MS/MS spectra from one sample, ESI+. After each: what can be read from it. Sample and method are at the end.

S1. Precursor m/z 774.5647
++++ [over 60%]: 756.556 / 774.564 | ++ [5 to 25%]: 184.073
Likely the lipid PC 34:2;O (C42H80NO9P, [M+H]+). Confidence 0.75. Elutes at 4.4 min.
Fragment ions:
- 184.073 = C5H15NO4P+
- 756.556 = C42H79NO8P+ (H2O lost)
- 774.564 = C42H81NO9P+ (precursor)

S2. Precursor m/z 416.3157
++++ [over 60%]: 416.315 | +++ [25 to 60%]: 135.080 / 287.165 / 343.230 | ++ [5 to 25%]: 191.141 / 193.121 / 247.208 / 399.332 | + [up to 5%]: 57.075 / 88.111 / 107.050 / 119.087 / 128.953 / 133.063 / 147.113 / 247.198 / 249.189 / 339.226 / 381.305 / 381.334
Tentative composition C26H42NO3+. The call may need more than this one scan. Elutes at 4.4 min.

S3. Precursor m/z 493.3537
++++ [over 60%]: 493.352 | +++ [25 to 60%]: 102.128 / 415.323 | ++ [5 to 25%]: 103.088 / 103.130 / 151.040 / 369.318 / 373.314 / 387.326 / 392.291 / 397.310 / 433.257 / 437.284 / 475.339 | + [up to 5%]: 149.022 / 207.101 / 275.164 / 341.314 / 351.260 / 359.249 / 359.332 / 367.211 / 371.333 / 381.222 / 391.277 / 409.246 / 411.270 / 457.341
Small ions: 102.128 C6H16N+. Formula: undetermined. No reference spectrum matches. Elutes at 4.3 min.

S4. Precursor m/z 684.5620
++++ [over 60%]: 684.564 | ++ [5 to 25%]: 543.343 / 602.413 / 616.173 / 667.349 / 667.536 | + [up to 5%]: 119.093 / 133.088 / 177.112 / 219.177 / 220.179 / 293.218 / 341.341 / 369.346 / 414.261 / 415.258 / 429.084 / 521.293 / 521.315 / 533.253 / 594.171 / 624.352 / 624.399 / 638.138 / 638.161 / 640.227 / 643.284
Tentative composition C36H78NO10+. This scan alone may not settle the call. Elutes at 4.3 min.

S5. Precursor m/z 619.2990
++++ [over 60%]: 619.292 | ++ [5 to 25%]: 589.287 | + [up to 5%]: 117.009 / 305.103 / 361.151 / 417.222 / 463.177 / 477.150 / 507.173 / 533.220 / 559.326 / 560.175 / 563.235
Mass differences fit CH2O to 589.287, C4H8 to 563.235. Formula: undetermined. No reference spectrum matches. Elutes at 4.3 min.

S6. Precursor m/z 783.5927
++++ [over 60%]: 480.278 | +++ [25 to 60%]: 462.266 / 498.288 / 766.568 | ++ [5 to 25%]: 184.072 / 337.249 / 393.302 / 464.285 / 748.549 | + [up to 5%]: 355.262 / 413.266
C44H83N2O7S+; most likely C44H79NO7S as [M+NH4]+. No structure assigned. Confidence 0.80. Elutes at 4.6 min.
Fragment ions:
- 337.249 = C19H33N2O3+
- 355.262 = C24H35O2+
- 498.288 = C26H44NO6S+
- 766.568 = C44H80NO7S+ (NH3 lost)
Ranked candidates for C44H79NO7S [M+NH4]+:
- CCCCCCCCC=CCCCCCCCCOC1CCC2(C)C(C1)CC(O)C1C2CC(O)C2(C)C(C(C)CCC(=O)NCCS(=O)(=O)O)CCC12 (in silico): 18%
- something else: 82%

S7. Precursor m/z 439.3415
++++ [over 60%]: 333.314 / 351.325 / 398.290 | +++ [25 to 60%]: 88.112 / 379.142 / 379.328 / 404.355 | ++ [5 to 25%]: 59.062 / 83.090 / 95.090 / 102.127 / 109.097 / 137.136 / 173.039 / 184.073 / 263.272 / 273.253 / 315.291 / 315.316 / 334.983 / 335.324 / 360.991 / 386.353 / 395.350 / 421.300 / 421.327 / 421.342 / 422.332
Mass differences fit CO2 to 395.350. Small ions: 88.112 C5H14N+. Formula: undetermined. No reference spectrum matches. Elutes at 4.1 min.

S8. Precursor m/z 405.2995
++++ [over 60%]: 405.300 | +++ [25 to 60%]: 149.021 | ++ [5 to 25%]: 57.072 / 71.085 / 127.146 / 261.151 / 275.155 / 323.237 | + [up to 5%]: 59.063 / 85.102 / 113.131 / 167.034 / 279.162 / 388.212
The ion is C25H41O4+. This scan alone may not settle the call. Elutes at 4.3 min.

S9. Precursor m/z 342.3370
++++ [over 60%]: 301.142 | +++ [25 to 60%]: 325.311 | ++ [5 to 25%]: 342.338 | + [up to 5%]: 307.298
Tentative composition C21H44NO2+. Another ion of the same compound would help confirm this. Much of the strong signal is not assigned to this ion. Elutes at 4.1 min.

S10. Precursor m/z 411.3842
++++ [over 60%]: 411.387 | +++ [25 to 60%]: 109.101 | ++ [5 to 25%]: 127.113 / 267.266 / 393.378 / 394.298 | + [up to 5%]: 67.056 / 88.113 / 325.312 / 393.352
Small ions: 109.101 C8H13+. Tentative formulas, best first: C26H51O3+ (29% of fragment height). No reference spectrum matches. Elutes at 4.6 min.

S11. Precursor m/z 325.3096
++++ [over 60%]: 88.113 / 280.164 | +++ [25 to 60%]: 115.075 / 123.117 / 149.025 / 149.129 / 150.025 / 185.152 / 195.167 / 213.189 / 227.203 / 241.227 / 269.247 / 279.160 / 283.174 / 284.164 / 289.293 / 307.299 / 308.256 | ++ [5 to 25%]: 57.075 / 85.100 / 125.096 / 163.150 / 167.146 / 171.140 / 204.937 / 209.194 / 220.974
The ion is C21H41O2+. This scan alone may not settle the call. Elutes at 4.1 min.

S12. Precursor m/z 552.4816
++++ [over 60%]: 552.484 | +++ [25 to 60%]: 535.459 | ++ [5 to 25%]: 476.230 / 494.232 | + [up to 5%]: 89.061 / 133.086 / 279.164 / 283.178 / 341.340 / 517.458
Tentatively CCCCCCCCCCCCCCCCCCOCCOCCOCCOCCOCCOCCO or a related isomer (C30H62O7, [M+NH4]+). Confidence 0.64. Elutes at 4.5 min.
Fragment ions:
- 535.459 = C30H63O7+ (NH3 lost)
- 552.484 = C30H66NO7+ (precursor)
Ranked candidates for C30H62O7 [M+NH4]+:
- CCCCCCCCCCCCCCCCCCOCCOCCOCCOCCOCCOCCO: 64%
- something else: 36%

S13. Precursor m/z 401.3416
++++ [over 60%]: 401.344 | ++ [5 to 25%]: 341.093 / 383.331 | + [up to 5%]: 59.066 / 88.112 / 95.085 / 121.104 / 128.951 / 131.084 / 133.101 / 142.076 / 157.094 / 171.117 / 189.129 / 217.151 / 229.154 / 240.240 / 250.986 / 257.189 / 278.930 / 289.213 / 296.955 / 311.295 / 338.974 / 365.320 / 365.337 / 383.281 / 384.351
Mass differences fit H2O to 383.331, 2 H2O to 365.320. Small ions: 171.117 C13H15+, 133.101 C10H13+, 131.084 C10H11+, 95.085 C7H11+, 88.112 C5H14N+. Formula: undetermined. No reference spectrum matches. Elutes at 4.2 min.

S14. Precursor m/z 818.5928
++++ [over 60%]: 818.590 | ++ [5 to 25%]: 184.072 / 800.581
C44H85NO10P+; most likely C44H84NO10P as [M+H]+. No structure assigned. This scan alone may not settle the call. Confidence 0.72. Elutes at 4.2 min.
Fragment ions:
- 184.072 = C5H15NO4P+
- 800.581 = C44H83NO9P+ (H2O lost)
- 818.590 = C44H85NO10P+ (precursor)

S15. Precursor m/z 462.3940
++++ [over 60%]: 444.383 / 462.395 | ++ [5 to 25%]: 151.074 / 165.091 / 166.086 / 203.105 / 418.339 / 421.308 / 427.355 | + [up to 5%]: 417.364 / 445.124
Tentative composition C29H52NO3+. Another ion of the same compound would help confirm this. Confidence 0.60. Elutes at 4.1 min.
Fragment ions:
- 151.074 = C9H11O2+
- 165.091 = C10H13O2+
- 166.086 = C9H12NO2+
- 427.355 = C29H47O2+ (H2O + NH3 lost)
- 444.383 = C29H50NO2+ (H2O lost)
- 462.395 = C29H52NO3+ (precursor)

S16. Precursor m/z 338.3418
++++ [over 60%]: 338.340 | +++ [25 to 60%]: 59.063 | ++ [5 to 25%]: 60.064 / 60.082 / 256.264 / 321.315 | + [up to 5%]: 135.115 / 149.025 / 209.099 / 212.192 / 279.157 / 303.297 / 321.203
The ion is C22H44NO+. This scan alone may not settle the call. Elutes at 4.2 min.

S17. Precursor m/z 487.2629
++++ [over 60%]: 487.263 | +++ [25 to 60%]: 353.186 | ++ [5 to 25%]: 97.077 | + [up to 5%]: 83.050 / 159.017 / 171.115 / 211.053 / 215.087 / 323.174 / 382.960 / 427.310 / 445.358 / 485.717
Small ions: 97.077 C5H9N2+, 83.050 C5H7O+. Formula: undetermined. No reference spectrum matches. Elutes at 4.4 min.

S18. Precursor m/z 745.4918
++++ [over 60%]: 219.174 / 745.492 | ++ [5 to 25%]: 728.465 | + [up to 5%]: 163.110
[M+NH4]+ of C44H61N3O6; best candidate, uncertain: CC(C)(C)c1cc(Cn2c(=O)n(Cc3cc(C(C)(C)C)c(O)c(C(C)(C)C)c3)c(=O)n(Cc3cc(C(C)(C)C)c(O)c(C(C)(C)C)c3)c2=O)ccc1O. Class: Benzene and substituted derivatives. Confidence 0.67. Elutes at 4.2 min.
Fragment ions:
- 219.174 = C15H23O+
- 728.465 = C44H62N3O6+ (NH3 lost)
- 745.492 = C44H65N4O6+ (precursor)
Ranked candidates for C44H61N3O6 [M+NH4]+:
- CC(C)(C)c1cc(Cn2c(=O)n(Cc3cc(C(C)(C)C)c(O)c(C(C)(C)C)c3)c(=O)n(Cc3cc(C(C)(C)C)c(O)c(C(C)(C)C)c3)c2=O)ccc1O: 67%
- something else: 33%

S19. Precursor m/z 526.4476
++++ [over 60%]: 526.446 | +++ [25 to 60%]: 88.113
Small ions: 88.113 C5H14N+. Tentative formulas, best first: C31H60NO5+ (50% of fragment height). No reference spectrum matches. Elutes at 4.1 min.

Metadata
Organism: Mus musculus
Treatment: high-fat diet
Strain: C57BL/6
Time: 24 weeks of age
Material: plasma
Project: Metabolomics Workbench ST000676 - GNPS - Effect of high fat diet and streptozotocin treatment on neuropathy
